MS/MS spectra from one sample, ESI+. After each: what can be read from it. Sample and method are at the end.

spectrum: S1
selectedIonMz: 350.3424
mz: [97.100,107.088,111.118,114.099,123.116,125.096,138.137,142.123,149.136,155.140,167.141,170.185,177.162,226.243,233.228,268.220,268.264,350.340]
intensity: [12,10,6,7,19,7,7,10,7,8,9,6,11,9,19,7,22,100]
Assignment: Best ion formula, uncertain: C23H44NO+. A better scan would help confirm this. tR 8.2 min.

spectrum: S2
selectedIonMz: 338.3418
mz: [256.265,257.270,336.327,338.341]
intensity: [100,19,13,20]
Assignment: Likely N-cyclohexylhexadecanamide, CCCCCCCCCCCCCCCC(=O)NC1CCCCC1 or a close isomer (C22H43NO, [M+H]+). tR 8.3 min.
Candidates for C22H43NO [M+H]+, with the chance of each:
  N-cyclohexylhexadecanamide, CCCCCCCCCCCCCCCC(=O)NC1CCCCC1 0.73
  not listed 0.27

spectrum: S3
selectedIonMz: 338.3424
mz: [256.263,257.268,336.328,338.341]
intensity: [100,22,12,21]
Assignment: [M+H]+ of C22H43NO; a weak lead is N-cyclohexylhexadecanamide, CCCCCCCCCCCCCCCC(=O)NC1CCCCC1 or something close to it. A better scan would help confirm this. tR 8.3 min.
Candidates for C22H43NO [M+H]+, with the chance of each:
  N-cyclohexylhexadecanamide, CCCCCCCCCCCCCCCC(=O)NC1CCCCC1 0.67
  not listed 0.33

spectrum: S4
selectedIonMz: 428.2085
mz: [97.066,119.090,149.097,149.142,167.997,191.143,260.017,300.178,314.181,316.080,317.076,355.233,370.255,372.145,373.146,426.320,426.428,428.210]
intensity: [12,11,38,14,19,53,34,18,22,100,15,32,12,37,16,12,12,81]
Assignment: Losses from the precursor: C4H8 to 372.145. C25H34NOS2+; most likely C25H33NOS2 as [M+H]+. No structure assigned. A better scan would help confirm this. tR 8.6 min.

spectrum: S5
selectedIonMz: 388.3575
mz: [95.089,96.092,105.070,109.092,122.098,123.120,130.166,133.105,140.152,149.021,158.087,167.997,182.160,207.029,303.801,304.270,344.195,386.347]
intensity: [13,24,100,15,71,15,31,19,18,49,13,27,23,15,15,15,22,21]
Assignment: C26H46NO+; most likely C26H45NO as [M+H]+. No structure assigned. Much of the strong signal is not assigned to this ion. tR 8.6 min.

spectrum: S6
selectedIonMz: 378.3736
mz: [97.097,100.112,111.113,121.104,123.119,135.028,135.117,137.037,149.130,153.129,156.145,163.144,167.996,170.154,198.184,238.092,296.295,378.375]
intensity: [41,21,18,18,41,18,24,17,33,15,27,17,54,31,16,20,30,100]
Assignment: Best ion formula, uncertain: C25H48NO+. A better scan would help confirm this. Much of the strong signal is not assigned to this ion. tR 8.6 min.

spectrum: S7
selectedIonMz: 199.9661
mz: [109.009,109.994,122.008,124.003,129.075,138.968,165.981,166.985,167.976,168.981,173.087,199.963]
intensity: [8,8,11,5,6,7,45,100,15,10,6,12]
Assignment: C7H6NS3+; most likely C7H5NS3 as [M+H]+. No structure assigned. A better scan would help confirm this. tR 8.7 min.
Candidates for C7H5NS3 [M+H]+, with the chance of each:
  2-(disulfanyl)-1,3-benzothiazole, SSc1nc2ccccc2s1 0.34
  not listed 0.66

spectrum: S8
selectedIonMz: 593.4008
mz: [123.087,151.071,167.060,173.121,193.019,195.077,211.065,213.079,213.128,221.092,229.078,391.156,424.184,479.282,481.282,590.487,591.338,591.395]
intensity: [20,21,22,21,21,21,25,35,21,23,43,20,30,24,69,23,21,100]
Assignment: Ion formula C32H58NaO8+; adduct and structure open. A better scan would help confirm this. tR 8.7 min.

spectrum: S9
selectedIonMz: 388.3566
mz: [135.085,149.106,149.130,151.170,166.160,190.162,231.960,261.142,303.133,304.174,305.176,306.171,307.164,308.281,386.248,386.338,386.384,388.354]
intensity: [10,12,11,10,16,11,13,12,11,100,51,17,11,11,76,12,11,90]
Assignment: Best ion formula, uncertain: C26H46NO+. A better scan would help confirm this. Much of the strong signal is not assigned to this ion. tR 8.8 min.

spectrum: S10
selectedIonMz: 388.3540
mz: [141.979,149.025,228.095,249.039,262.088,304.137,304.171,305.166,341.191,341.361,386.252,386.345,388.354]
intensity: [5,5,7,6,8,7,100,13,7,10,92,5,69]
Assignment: Best ion formula, uncertain: C26H46NO+. A better scan would help confirm this. Much of the strong signal is not assigned to this ion. tR 8.8 min.

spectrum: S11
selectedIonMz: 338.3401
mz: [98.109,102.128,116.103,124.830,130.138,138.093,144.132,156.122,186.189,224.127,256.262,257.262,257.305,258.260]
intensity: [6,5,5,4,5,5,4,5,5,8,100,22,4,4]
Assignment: [M+H]+ of C22H43NO; a weak lead is N-cyclohexylhexadecanamide, CCCCCCCCCCCCCCCC(=O)NC1CCCCC1 or something close to it. A better scan would help confirm this. tR 8.9 min.
Candidates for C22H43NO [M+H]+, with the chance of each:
  N-cyclohexylhexadecanamide, CCCCCCCCCCCCCCCC(=O)NC1CCCCC1 0.67
  not listed 0.33

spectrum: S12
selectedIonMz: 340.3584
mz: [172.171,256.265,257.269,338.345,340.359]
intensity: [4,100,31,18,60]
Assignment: C22H46NO+; most likely C22H45NO as [M+H]+. No structure assigned. A better scan would help confirm this. tR 9.0 min.
Candidates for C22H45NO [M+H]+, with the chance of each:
  N-hexylhexadecanamide, CCCCCCCCCCCCCCCC(=O)NCCCCCC 0.37
  not listed 0.63

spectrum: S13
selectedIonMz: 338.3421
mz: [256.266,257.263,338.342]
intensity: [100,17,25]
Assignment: Ion formula C22H44NO+; adduct and structure open. A better scan would help confirm this. tR 9.0 min.

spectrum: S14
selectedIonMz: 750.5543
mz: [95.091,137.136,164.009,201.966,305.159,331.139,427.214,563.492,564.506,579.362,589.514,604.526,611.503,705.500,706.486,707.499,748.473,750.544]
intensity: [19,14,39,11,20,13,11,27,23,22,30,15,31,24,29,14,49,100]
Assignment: Losses from the precursor: C2H7N to 705.500. tR 9.0 min.

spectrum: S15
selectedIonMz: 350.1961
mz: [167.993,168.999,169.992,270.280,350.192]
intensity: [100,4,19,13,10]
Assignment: C20H32NS2+; most likely C20H31NS2 as [M+H]+. No structure assigned. A better scan would help confirm this. tR 9.1 min.
Candidates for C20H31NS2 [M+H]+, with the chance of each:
  CCCCCCCCCCCCCSc1nc2ccccc2s1 (in silico) 0.11
  not listed 0.89

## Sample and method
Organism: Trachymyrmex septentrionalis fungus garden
Instrument: maXis
Preparation in this study: Fungus gardens extracted with dichloromethane:methanol 2:1; UltiMate 3000 UPLC, Kinetex C18 1.7 um 50x2.1 mm column, maXis Q-TOF, ESI positive.
Latitude and longitude as deposited: 34.68 N, 78.60 W
Material: fungus garden
Method: reverse phase C18, ESI positive, maXis Q-TOF
Extract: dichloromethane-methanol 2:1
Project: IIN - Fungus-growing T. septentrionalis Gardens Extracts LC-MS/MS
Keywords: Trachymyrmex septentrionalis, Fungus-growing ants
